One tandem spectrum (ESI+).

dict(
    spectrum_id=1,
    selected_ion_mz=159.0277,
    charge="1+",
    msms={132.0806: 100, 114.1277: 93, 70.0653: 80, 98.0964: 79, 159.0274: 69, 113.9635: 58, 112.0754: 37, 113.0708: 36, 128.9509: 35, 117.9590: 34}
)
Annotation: Likely inorganic or metal-containing ion. A better scan would help confirm this. Estimated probability 0.78. RT 30 s.

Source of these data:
Organism: Rattus
Instrument: Q Exactive
Preparation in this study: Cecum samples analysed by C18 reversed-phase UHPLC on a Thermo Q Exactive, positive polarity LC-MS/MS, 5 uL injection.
Material: cecum
Method: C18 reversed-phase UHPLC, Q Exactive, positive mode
Title: SEED - Rat Cecum
